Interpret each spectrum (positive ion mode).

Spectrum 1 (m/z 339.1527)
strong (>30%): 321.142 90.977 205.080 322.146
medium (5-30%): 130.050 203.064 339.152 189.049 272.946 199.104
Losses from the precursor: H2O to 321.142. Small ions: 130.050 C5H8NO3+. It comes off at 4.4 min.

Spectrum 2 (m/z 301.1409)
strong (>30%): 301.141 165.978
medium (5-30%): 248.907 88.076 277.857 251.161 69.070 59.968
The ion is C16H22NaO4+. This ion alone may not settle the call. It comes off at 5.8 min.

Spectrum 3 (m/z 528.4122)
strong (>30%): 101.096 [C6H13O+] 89.060 [C4H9O2+] 189.149 [C10H21O3+] 55.055 [C4H7+] 57.070 [C4H9+] 190.152 99.044 [C5H7O2+] 83.086 [C6H11+] 102.099
medium (5-30%): 133.086 [C6H13O3+]
Tentative composition C26H58NO9+. This scan alone may not settle the call. It comes off at 5.2 min.
Structure candidates for C26H54O9 [M+NH4]+, most likely first: CCCCCCCCCCOCCOCCOCCOCCOCCOCCOCCOCCO 0.31; none of these 0.69

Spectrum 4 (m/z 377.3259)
strong (>30%): 163.032 89.060 57.070 [C4H9+] 71.086 [C5H11+] 85.101 [C6H13+] 133.086 191.064 90.977 165.048
medium (5-30%): 195.123 [C8H19O5+]
Ion C21H45O5+, likely [M+H]+ of C21H44O5; structure open. Likely class: Organooxygen compounds. It comes off at 6.0 min.
Structure candidates for C21H44O5 [M+H]+, most likely first: 2-[2-[2-(2-tridecoxyethoxy)ethoxy]ethoxy]ethanol, CCCCCCCCCCCCCOCCOCCOCCOCCO 0.30; none of these 0.70

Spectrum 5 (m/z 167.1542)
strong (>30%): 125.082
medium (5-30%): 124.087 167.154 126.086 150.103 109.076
Tentative composition C10H19N2+. The call may need more than this one scan. Some main peaks are unassigned, so the spectrum may be mixed. It comes off at 7.6 min.

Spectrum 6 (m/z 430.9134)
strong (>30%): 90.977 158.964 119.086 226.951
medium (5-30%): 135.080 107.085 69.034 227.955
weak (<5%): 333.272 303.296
Probably not a sample metabolite as such: salt cluster ion, C6H6O12Na7+. It comes off at 6.7 min.

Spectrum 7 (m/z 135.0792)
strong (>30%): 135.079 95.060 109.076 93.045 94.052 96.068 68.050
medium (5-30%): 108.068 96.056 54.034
Losses from the precursor: HCN to 108.068. Small ions: 96.056 C4H6N3+, 95.060 C5H7N2+, 93.045 C5H5N2+, 68.050 C4H6N+. It comes off at 7.3 min.

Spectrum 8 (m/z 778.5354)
strong (>30%): 146.982 [C2H5NaO4P+] 86.096 [C5H12N+] 184.073
medium (5-30%): 93.070 [C7H9+] 57.070 [C4H9+] 107.086 [C8H11+] 71.086 [C5H11+] 162.122 91.054 [C7H7+] 600.530
Tentative composition C42H78NNaO8P+. Likely class: Glycerophospholipids. It comes off at 6.9 min.

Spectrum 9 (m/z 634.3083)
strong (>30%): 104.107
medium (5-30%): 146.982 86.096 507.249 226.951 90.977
Small ions: 104.107 C5H14NO+, 86.096 C5H12N+. Possible markers: 104.107 (choline). It comes off at 5.1 min.

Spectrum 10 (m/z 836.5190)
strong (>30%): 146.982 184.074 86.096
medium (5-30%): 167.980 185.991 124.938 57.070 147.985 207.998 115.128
Small ions: 86.096 C5H12N+, 57.070 C4H9+. It comes off at 6.9 min.

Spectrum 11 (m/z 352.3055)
strong (>30%): 89.060 85.101 [C6H13+] 71.086 [C5H11+] 195.123 [C8H19O5+] 133.086 335.279 [C18H39O5+ (loss of NH3)] 57.070 [C4H9+]
medium (5-30%): 90.977 80.948 177.112
[M+NH4]+ of C18H38O5; a weak lead is 2-[2-[2-(2-decoxyethoxy)ethoxy]ethoxy]ethanol, CCCCCCCCCCOCCOCCOCCOCCO or something close to it. Likely class: Organooxygen compounds. It comes off at 5.2 min.
Structure candidates for C18H38O5 [M+NH4]+, most likely first: 2-[2-[2-(2-decoxyethoxy)ethoxy]ethoxy]ethanol, CCCCCCCCCCOCCOCCOCCOCCO 0.61; 2-[2-[2-[2-(8-methylnonoxy)ethoxy]ethoxy]ethoxy]ethanol, CC(C)CCCCCCCOCCOCCOCCOCCO 0.07; none of these 0.32

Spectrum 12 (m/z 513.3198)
strong (>30%): 341.305 [C21H41O3+]
medium (5-30%): 342.308 89.060 [C4H9O2+] 155.010 [C3H8O5P+] 71.086 [C5H11+] 90.977 57.070 [C4H9+] 98.984 [H4O4P+] 95.085 [C7H11+] 133.086 [C6H13O3+]
Tentatively the lipid LPG 18:0 (C24H49O9P, [M+H]+). It comes off at 6.5 min.

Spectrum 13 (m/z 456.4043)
strong (>30%): 85.028 [C4H5O2+]
medium (5-30%): 456.405 [C27H54NO4+ precursor] 60.081 [C3H10N+] 184.889 90.977
weak (<5%): 86.032
The ion is C27H54NO4+. Likely class: Fatty Acyls. This scan alone may not settle the call. It comes off at 6.2 min.

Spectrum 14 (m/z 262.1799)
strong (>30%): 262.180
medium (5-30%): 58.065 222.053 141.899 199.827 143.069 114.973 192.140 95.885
Tentative composition C16H24NO2+. It comes off at 7.2 min.

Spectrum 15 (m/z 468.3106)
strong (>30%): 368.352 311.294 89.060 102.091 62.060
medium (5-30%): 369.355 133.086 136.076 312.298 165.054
Small ions: 136.076 C8H10NO+, 133.086 C6H13O3+, 102.091 C5H12NO+, 89.060 C4H9O2+, 62.060 C2H8NO+. Possible markers: 136.076 (tyrosine immonium), 133.086 (polyethylene glycol unit), 89.060 (polyethylene glycol unit). It comes off at 6.0 min.

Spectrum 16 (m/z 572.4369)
strong (>30%): 89.060 [C4H9O2+] 57.070 [C4H9+] 133.086 [C6H13O3+]
medium (5-30%): 145.122 [C8H17O2+] 71.086 [C5H11+] 313.273 [C19H37O3+] 85.101 [C6H13+] 101.096 [C6H13O+] 55.055 [C4H7+] 99.044 [C5H7O2+]
Ion C28H62NO10+, likely [M+NH4]+ of C28H58O10; structure open. This scan alone may not settle the call. It comes off at 5.2 min.
Structure candidates for C28H58O10 [M+NH4]+, most likely first: CCCCCCCCCCOCCOCCOCCOCCOCCOCCOCCOCCOCCO 0.09; CCCCCCC(CCC)OCCOCCOCCOCCOCCOCCOCCOCCOCCO 0.04; CCCCCCCCC(C)OCCOCCOCCOCCOCCOCCOCCOCCOCCO (in silico) 0.03; none of these 0.84

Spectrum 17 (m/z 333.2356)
strong (>30%): 165.048 [C8H9N2S+] 333.236 [C20H33N2S+ precursor]
Tentative composition C20H33N2S+. It comes off at 5.8 min.

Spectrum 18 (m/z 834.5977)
strong (>30%): 146.982 [C2H5NaO4P+] 184.073 86.096 [C5H12N+]
medium (5-30%): 185.077 653.255 671.045 81.070 [C6H9+] 759.204 259.248 148.107
Tentative composition C46H86NNaO8P+. Likely class: Glycerophospholipids. It comes off at 7.1 min.

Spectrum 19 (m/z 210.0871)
strong (>30%): 168.077 [C7H10N3O2+ (loss of C2H2O)]
medium (5-30%): 124.087 [C6H10N3+ (loss of C3H2O3)] 150.066 [C7H8N3O+ (loss of C2H4O2)] 122.071 [C6H8N3+ (loss of C3H4O3)] 165.113 163.098 112.087 [C5H10N3+ (loss of C4H2O3)] 110.071 [C5H8N3+] 97.076 [C5H9N2+] 152.118
Tentative composition C9H12N3O3+. It comes off at 7.8 min.

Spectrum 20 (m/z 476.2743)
strong (>30%): 433.232 [C19H39NaO7P+ (loss of C2H5N)] 313.274 [C19H37O3+]
medium (5-30%): 415.221 [C19H37NaO6P+ (loss of C2H7NO)] 434.236 476.273 [C21H44NNaO7P+ precursor] 120.966 195.003 [C3H9NaO6P+] 90.977 176.992 [C3H7NaO5P+] 314.277
Tentatively the lipid LPE 16:0 (C21H44NO7P, [M+Na]+). It comes off at 5.3 min.

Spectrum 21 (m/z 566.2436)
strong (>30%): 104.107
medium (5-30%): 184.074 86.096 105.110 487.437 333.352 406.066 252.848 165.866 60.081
Small ions: 104.107 C5H14NO+, 86.096 C5H12N+, 60.081 C3H10N+. Possible markers: 104.107 (choline). It comes off at 5.3 min.

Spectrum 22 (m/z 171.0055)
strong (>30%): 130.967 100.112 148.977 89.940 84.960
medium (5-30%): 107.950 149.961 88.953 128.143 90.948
Likely inorganic or metal-containing ion. It comes off at 9.7 min.

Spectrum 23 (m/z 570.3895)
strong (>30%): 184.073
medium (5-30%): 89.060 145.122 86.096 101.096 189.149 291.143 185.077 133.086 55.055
Small ions: 145.122 C8H17O2+, 133.086 C6H13O3+, 101.096 C6H13O+, 89.060 C4H9O2+, 86.096 C5H12N+, 55.055 C4H7+. Possible markers: 89.060 (polyethylene glycol unit). It comes off at 5.2 min.

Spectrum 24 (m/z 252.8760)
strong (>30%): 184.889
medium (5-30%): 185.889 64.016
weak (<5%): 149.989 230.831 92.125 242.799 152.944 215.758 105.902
Likely inorganic or metal-containing ion. It comes off at 8.3 min.

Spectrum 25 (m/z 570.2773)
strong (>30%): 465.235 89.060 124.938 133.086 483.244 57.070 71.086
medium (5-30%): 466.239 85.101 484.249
Small ions: 133.086 C6H13O3+, 89.060 C4H9O2+, 85.101 C6H13+, 71.086 C5H11+, 57.070 C4H9+. Possible markers: 133.086 (polyethylene glycol unit), 89.060 (polyethylene glycol unit). It comes off at 5.9 min.

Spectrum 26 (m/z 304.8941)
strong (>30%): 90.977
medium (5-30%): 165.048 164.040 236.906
Likely inorganic or metal-containing ion. It comes off at 4.9 min.

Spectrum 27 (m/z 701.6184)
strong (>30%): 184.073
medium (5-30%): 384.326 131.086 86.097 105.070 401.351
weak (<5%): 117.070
Small ions: 131.086 C10H11+, 105.070 C8H9+, 86.097 C5H12N+. It comes off at 7.4 min.

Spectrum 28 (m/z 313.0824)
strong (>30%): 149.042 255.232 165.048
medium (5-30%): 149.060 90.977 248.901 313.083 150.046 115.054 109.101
Tentative composition C17H17N2S2+. It comes off at 5.1 min.

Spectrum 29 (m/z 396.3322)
strong (>30%): 89.060 [C4H9O2+] 133.086 [C6H13O3+] 85.101 [C6H13+] 71.086 [C5H11+] 57.070 [C4H9+]
medium (5-30%): 239.149 [C10H23O6+] 379.306 [C20H43O6+ (loss of NH3)] 85.028 [C4H5O2+] 177.112 [C8H17O4+] 83.085 [C6H11+]
[M+NH4]+ of C20H42O6; a weak lead is 2-[2-[2-[2-(2-decoxyethoxy)ethoxy]ethoxy]ethoxy]ethanol, CCCCCCCCCCOCCOCCOCCOCCOCCO or something close to it. Likely class: Organooxygen compounds. It comes off at 5.1 min.
Structure candidates for C20H42O6 [M+NH4]+, most likely first: 2-[2-[2-[2-(2-decoxyethoxy)ethoxy]ethoxy]ethoxy]ethanol, CCCCCCCCCCOCCOCCOCCOCCOCCO 0.51; CCCCC(C)CCCCOCCOCCOCCOCCOCCO 0.06; CCCCCCC(C)CCOCCOCCOCCOCCOCCO 0.05; CC(C)CCCCCCCOCCOCCOCCOCCOCCO 0.04; CCCCCC(C)CCCOCCOCCOCCOCCOCCO 0.04; none of these 0.30

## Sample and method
Organism or sample type: Mus sp.
Acquired on: Q Exactive
This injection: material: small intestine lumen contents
Project: Mice GI lumen contents
Tags: Metabolomics, Mice, Mice GI contents
